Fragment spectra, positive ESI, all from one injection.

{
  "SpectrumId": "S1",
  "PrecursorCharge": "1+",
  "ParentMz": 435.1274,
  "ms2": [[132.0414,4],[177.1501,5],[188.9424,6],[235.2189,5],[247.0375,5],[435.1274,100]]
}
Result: Ion formula C16H28KO11+; adduct and structure open. This ion alone may not settle the call. Eluted at 356 s. Collision energy 30.

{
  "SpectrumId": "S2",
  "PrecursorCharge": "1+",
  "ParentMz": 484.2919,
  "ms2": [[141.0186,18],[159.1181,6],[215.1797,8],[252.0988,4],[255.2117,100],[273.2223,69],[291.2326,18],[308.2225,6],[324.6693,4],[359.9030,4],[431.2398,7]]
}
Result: [M+NH4]+ of C25H38O8; a weak lead is Androsterone glucuronide, CC12CCC3C(CCC4CC(OC5OC(C(=O)O)C(O)C(O)C5O)CCC43C)C1CCC2=O or something close to it. Eluted at 369 s. Collision energy 30.
Peaks: 141.0186: C6H5O4+; 159.1181: C12H15+; 215.1797: C16H23+; 255.2117: C19H27+; 273.2223: C19H29O+; 291.2326: C19H31O2+; 308.2225: C18H30NO3+
Ranked candidates for C25H38O8 [M+NH4]+: Androsterone glucuronide, CC12CCC3C(CCC4CC(OC5OC(C(=O)O)C(O)C(O)C5O)CCC43C)C1CCC2=O: 0.67; 5alpha-dihydrotestosterone 17-O-(beta-glucuronate), CC12CCC(=O)CC1CCC1C2CCC2(C)C(OC3OC(C(=O)O)C(O)C(O)C3O)CCC12: 0.20; none of these: 0.13

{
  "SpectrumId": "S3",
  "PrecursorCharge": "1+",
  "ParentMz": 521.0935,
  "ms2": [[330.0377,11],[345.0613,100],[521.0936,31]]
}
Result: [M+H]+ of C23H20O14; a weak lead is COc1c(-c2ccc(OC3OC(C(=O)O)C(O)C(O)C3O)c(O)c2)oc2cc3c(c(O)c2c1=O)OCO3 or something close to it. Likely class: Flavonoids. Eluted at 387 s. Collision energy 30.
Peaks: 330.0377: C16H10O8+•; 345.0613: C17H13O8+; 521.0936: C23H21O14+ precursor
Ranked candidates for C23H20O14 [M+H]+: COc1c(-c2ccc(OC3OC(C(=O)O)C(O)C(O)C3O)c(O)c2)oc2cc3c(c(O)c2c1=O)OCO3: 0.24; none of these: 0.76

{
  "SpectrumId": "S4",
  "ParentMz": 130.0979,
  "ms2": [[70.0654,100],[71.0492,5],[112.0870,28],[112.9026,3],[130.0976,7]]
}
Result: Likely formula C5H11N3O ([M+H]+, ion C5H12N3O+). Eluted at 355 s. Collision energy 30.
Peaks: 70.0654: C4H8N+; 71.0492: C4H7O+; 112.0870: C5H10N3+; 130.0976: C5H12N3O+ precursor
Ranked candidates for C5H11N3O [M+H]+: 4-guanidinobutanal, N=C(N)NCCCC=O: 0.24; 2-hydroxypyrrolidine-1-carboximidamide, N=C(N)N1CCCC1O: 0.15; none of these: 0.61

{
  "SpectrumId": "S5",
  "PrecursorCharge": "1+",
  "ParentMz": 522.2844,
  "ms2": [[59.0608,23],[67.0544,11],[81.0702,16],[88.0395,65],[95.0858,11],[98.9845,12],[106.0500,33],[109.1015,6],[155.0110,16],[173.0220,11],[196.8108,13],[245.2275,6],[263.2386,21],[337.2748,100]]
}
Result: Tentatively the lipid LPS 18:2 (C24H44NO9P, [M+H]+). Eluted at 396 s. Collision energy 30.
Peaks: 67.0544: C5H7+; 81.0702: C6H9+; 88.0395: C3H6NO2+; 95.0858: C7H11+; 98.9845: H4O4P+; 106.0500: C3H8NO3+; 109.1015: C8H13+; 155.0110: C3H8O5P+; 173.0220: C3H10O6P+; 245.2275: C18H29+; 263.2386: C18H31O+; 337.2748: C21H37O3+

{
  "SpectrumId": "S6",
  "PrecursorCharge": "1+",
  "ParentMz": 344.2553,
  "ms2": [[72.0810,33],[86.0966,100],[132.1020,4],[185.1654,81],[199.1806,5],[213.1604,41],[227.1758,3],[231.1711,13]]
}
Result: [M+H]+ of C17H33N3O4; a weak lead is Val-Leu-Ile, CCC(C)C(NC(=O)C(CC(C)C)NC(=O)C(N)C(C)C)C(=O)O or something close to it. Likely class: Polypeptides. Eluted at 364 s. Collision energy 30.
Peaks: 72.0810: C4H10N+; 86.0966: C5H12N+; 132.1020: C6H14NO2+; 185.1654: C10H21N2O+; 199.1806: C11H23N2O+; 213.1604: C11H21N2O2+; 231.1711: C11H23N2O3+

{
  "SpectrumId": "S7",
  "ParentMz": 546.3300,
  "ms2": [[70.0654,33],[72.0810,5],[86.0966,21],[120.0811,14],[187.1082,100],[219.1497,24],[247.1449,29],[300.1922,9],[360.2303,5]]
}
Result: Likely formula C28H43N5O6 ([M+H]+, ion C28H44N5O6+). Likely class: Polypeptides. Eluted at 385 s. Collision energy 30.
Peaks: 70.0654: C4H8N+; 72.0810: C4H10N+; 86.0966: C5H12N+; 120.0811: C8H10N+; 187.1082: C8H15N2O3+; 219.1497: C13H19N2O+; 247.1449: C14H19N2O2+; 300.1922: C14H26N3O4+

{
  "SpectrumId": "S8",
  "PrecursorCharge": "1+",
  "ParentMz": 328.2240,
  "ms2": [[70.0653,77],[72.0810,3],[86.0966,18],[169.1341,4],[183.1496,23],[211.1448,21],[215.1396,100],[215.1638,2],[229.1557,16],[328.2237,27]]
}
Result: [M+H]+ of C16H29N3O4; a weak lead is CCC(C)C(NC(=O)C1CCCN1C(=O)C(N)C(C)C)C(=O)O or something close to it. Eluted at 401 s. Collision energy 30.
Peaks: 70.0653: C4H8N+; 86.0966: C5H12N+; 169.1341: C9H17N2O+; 183.1496: C10H19N2O+; 211.1448: C11H19N2O2+; 215.1396: C10H19N2O3+; 229.1557: C11H21N2O3+; 328.2237: C16H30N3O4+ precursor
Ranked candidates for C16H29N3O4 [M+H]+: Ile-Pro-Val, CCC(C)C(N)C(=O)N1CCCC1C(=O)NC(C(=O)O)C(C)C: 0.28; Leu-Pro-Val, CC(C)CC(N)C(=O)N1CCCC1C(=O)NC(C(=O)O)C(C)C: 0.10; CCC(C)C(NC(=O)C1CCCN1C(=O)C(N)C(C)C)C(=O)O: 0.03; none of these: 0.59

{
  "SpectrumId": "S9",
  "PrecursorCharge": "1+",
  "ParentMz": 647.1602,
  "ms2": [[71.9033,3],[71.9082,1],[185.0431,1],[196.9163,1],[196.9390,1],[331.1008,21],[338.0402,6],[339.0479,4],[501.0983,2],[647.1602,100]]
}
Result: Likely isorhamnetin-3-O-rutinoside, COc1cc(-c2oc3cc(O)cc(O)c3c(=O)c2OC2OC(COC3OC(C)C(O)C(O)C3O)C(O)C(O)C2O)ccc1O or a close isomer (C28H32O16, [M+Na]+). Eluted at 371 s. Collision energy 30.
Peaks: 185.0431: C6H10NaO5+; 331.1008: C12H20NaO9+; 338.0402: C16H11NaO7+•; 339.0479: C16H12NaO7+; 647.1602: C28H32NaO16+ precursor

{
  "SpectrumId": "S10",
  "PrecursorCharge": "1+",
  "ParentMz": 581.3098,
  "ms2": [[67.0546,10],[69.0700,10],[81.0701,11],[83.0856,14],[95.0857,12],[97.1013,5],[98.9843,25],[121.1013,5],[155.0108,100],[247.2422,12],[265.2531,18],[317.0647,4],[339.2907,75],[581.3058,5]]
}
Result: Tentatively the lipid LPI 18:1 (C27H51O12P, [M+H-H2O]+). Eluted at 401 s. Collision energy 30.
Peaks: 67.0546: C5H7+; 69.0700: C5H9+; 81.0701: C6H9+; 83.0856: C6H11+; 95.0857: C7H11+; 97.1013: C7H13+; 98.9843: H4O4P+; 121.1013: C9H13+; 155.0108: C3H8O5P+; 247.2422: C18H31+; 265.2531: C18H33O+; 317.0647: C9H18O10P+; 339.2907: C21H39O3+; 581.3058: C27H50O11P+ precursor

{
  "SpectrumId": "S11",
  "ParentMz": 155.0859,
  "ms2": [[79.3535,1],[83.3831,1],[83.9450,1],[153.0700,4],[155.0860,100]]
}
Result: Ion formula C12H11+; adduct and structure open. This scan alone may not settle the call. Eluted at 378 s. Collision energy 30.

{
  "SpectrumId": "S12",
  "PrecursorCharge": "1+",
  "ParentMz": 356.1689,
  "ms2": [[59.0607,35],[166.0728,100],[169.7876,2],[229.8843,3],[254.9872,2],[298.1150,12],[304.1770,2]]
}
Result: Formula candidates: C13H22N7O5+ 0.14. Low-mass fragments fit 166.0728 C6H8N5O+, 59.0607 C2H7N2+. Eluted at 356 s. Collision energy 30.

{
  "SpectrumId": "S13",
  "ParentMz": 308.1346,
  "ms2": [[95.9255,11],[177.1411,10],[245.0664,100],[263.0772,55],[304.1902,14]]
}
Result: Tentative composition C12H22NO8+. This scan alone may not settle the call. Eluted at 354 s. Collision energy 30.
Peaks: 245.0664: C10H13O7+; 263.0772: C10H15O8+

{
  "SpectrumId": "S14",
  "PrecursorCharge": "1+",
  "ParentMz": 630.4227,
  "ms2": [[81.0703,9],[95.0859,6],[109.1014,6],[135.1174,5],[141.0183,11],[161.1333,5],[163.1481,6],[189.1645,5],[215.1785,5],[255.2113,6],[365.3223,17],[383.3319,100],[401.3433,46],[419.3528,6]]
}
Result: Likely formula C33H56O10 ([M+NH4]+, ion C33H60NO10+). Much of the strong signal is not assigned to this ion. Eluted at 398 s. Collision energy 30.

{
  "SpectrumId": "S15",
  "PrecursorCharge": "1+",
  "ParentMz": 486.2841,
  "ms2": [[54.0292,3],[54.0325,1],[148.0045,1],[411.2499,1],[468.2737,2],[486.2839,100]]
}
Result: Likely formula C26H41NO6 ([M+Na]+, ion C26H41NNaO6+). Eluted at 345 s. Collision energy 30.

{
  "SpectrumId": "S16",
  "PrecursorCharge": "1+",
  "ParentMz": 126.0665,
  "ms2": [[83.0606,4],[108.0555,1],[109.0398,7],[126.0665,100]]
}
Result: Tentatively 5-methylcytosine, Cc1cnc(=O)[nH]c1N (C5H7N3O, [M+H]+). Eluted at 352 s. Collision energy 30.
Peaks: 83.0606: C4H7N2+; 108.0555: C5H6N3+; 109.0398: C5H5N2O+; 126.0665: C5H8N3O+ precursor
Ranked candidates for C5H7N3O [M+H]+: 5-methylcytosine, Cc1cnc(=O)[nH]c1N: 0.52; 1-Methylcytosine, Cn1ccc(N)nc1=O: 0.04; none of these: 0.44

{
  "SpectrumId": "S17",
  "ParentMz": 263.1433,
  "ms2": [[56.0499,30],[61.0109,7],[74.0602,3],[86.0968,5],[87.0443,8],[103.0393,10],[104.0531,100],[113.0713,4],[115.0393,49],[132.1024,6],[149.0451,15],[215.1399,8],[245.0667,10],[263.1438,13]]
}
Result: Likely formula C11H22N2O3S ([M+H]+, ion C11H23N2O3S+). Likely class: Carboxylic acids and derivatives. Eluted at 387 s. Collision energy 30.
Peaks: 56.0499: C3H6N+; 61.0109: C2H5S+; 86.0968: C5H12N+; 87.0443: C4H7O2+; 103.0393: C4H7O3+; 104.0531: C4H10NS+; 113.0713: C5H9N2O+; 115.0393: C5H7O3+; 132.1024: C6H14NO2+; 215.1399: C10H19N2O3+; 263.1438: C11H23N2O3S+ precursor
Ranked candidates for C11H22N2O3S [M+H]+: methionylisoleucine, CCC(C)C(NC(=O)C(N)CCSC)C(=O)O: 0.30; Met-Leu, CSCCC(N)C(=O)NC(CC(C)C)C(=O)O: 0.17; none of these: 0.53

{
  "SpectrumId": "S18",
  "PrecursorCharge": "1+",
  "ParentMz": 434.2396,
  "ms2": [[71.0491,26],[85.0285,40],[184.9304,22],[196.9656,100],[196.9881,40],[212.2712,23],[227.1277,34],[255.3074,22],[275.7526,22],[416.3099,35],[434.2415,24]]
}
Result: Low-mass fragments fit 85.0285 C4H5O2+, 71.0491 C4H7O+. Eluted at 348 s. Collision energy 30.

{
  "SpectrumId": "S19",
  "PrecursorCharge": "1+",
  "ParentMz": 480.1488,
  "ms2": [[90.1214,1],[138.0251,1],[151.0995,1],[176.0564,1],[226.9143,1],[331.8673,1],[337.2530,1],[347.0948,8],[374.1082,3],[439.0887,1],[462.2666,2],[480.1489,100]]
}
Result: [M+Na]+ of C20H27NO11; a weak lead is amygdalin, N#CC(OC1OC(COC2OC(CO)C(O)C(O)C2O)C(O)C(O)C1O)c1ccccc1 or something close to it. Eluted at 393 s. Collision energy 30.
Peaks: 176.0564: C6H10NO5+; 347.0948: C12H20NaO10+; 374.1082: C15H20NO10+; 480.1489: C20H27NNaO11+ precursor
Ranked candidates for C20H27NO11 [M+Na]+: amygdalin, N#CC(OC1OC(COC2OC(CO)C(O)C(O)C2O)C(O)C(O)C1O)c1ccccc1: 0.54; none of these: 0.46

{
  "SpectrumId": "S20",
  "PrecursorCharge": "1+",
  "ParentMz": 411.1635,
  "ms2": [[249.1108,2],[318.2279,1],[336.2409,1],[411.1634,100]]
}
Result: Tentative composition C18H28NaO9+. Eluted at 347 s. Collision energy 30.
Peaks: 249.1108: C12H18NaO4+; 411.1634: C18H28NaO9+ precursor

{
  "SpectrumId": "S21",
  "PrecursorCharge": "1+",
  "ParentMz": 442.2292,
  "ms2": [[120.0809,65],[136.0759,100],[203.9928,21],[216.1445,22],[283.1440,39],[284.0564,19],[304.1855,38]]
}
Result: Tentative composition C19H38NO8S+. What was isolated is the M+2 isotope of that ion. Eluted at 355 s. Collision energy 30.

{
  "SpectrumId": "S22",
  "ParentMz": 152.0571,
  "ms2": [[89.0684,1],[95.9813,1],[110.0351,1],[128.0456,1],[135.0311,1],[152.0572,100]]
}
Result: Ion formula C5H6N5O+; adduct and structure open. Eluted at 399 s. Collision energy 30.

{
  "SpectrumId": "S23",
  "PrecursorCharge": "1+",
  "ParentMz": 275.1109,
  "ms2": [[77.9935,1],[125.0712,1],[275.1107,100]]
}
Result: Ion formula C10H20NaO7+; adduct and structure open. This ion alone may not settle the call. Eluted at 345 s. Collision energy 30.

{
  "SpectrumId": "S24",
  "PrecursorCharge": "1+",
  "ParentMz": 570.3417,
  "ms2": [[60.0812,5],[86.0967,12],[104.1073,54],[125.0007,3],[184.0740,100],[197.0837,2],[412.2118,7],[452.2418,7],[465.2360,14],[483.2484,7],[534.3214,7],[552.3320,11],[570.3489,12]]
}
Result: Tentatively the lipid LPC 18:1;O3 (C26H52NO10P, [M+H]+). Eluted at 393 s. Collision energy 30.
Peaks: 60.0812: C3H10N+; 86.0967: C5H12N+; 104.1073: C5H14NO+; 184.0740: C5H15NO4P+; 452.2418: C20H39NO8P+; 534.3214: C26H49NO8P+; 552.3320: C26H51NO9P+

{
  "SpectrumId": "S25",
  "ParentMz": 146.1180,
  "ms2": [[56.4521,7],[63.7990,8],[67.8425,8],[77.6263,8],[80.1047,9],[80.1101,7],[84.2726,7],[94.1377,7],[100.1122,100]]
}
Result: Ion formula C7H16NO2+; adduct and structure open. Likely class: Carboxylic acids and derivatives. Possibly formed in the source. Eluted at 391 s. Collision energy 30.
Peaks: 100.1122: C6H14N+

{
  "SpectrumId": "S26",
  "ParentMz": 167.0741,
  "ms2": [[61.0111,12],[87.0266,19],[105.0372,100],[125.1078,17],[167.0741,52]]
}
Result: Tentatively 2-[2-(2-hydroxyethylsulfanyl)ethoxy]ethanol, OCCOCCSCCO (C6H14O3S, [M+H]+). Eluted at 398 s. Collision energy 30.
Peaks: 61.0111: C2H5S+; 87.0266: C4H7S+; 105.0372: C4H9OS+; 167.0741: C6H15O3S+ precursor
Ranked candidates for C6H14O3S [M+H]+: 2-[2-(2-hydroxyethylsulfanyl)ethoxy]ethanol, OCCOCCSCCO: 0.70; none of these: 0.30

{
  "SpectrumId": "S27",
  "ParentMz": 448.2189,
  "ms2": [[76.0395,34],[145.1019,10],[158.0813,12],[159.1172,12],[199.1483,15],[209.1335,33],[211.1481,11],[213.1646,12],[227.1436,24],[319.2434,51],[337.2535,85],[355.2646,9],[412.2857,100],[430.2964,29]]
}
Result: Tentative composition C20H34NO10+. This spectrum alone may not be enough to confirm it. Much of the strong signal is not assigned to this ion. Eluted at 373 s. Collision energy 30.

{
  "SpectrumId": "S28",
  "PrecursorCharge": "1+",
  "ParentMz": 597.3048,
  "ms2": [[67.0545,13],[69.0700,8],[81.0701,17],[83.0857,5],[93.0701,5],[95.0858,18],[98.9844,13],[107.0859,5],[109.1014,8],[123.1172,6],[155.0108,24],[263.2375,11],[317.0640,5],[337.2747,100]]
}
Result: Tentatively the lipid LPI 18:2 (C27H49O12P, [M+H]+). Eluted at 401 s. Collision energy 30.
Peaks: 67.0545: C5H7+; 69.0700: C5H9+; 81.0701: C6H9+; 83.0857: C6H11+; 93.0701: C7H9+; 95.0858: C7H11+; 98.9844: H4O4P+; 107.0859: C8H11+; 109.1014: C8H13+; 123.1172: C9H15+; 155.0108: C3H8O5P+; 263.2375: C18H31O+; 317.0640: C9H18O10P+; 337.2747: C21H37O3+

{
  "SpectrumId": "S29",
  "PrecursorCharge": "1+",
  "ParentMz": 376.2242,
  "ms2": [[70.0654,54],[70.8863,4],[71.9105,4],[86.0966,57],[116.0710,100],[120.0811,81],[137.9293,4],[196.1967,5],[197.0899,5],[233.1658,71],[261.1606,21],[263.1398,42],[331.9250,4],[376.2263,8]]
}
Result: [M+H]+ of C20H29N3O4; a weak lead is Leu-Phe-Pro, CC(C)CC(N)C(=O)NC(Cc1ccccc1)C(=O)N1CCCC1C(=O)O or something close to it. Likely class: Carboxylic acids and derivatives. Eluted at 366 s. Collision energy 30.
Peaks: 70.0654: C4H8N+; 86.0966: C5H12N+; 116.0710: C5H10NO2+; 120.0811: C8H10N+; 233.1658: C14H21N2O+; 261.1606: C15H21N2O2+; 263.1398: C14H19N2O3+; 376.2263: C20H30N3O4+ precursor
Ranked candidates for C20H29N3O4 [M+H]+: Leu-Phe-Pro, CC(C)CC(N)C(=O)NC(Cc1ccccc1)C(=O)N1CCCC1C(=O)O: 0.25; Ile-Phe-Pro, CCC(C)C(N)C(=O)NC(Cc1ccccc1)C(=O)N1CCCC1C(=O)O: 0.09; Phe-Leu-Pro, CC(C)CC(NC(=O)C(N)Cc1ccccc1)C(=O)N1CCCC1C(=O)O: 0.04; Phe-Ile-Pro, CCC(C)C(NC(=O)C(N)Cc1ccccc1)C(=O)N1CCCC1C(=O)O: 0.04; none of these: 0.58

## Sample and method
Source: Homo sapiens
Instrument: Thermo Q Exactive Plus Orbitrap
Material: jejunum lumen supernatant
Time: time point 7
Method: HILIC, positive mode
Run details: factor: Time point 7
Study: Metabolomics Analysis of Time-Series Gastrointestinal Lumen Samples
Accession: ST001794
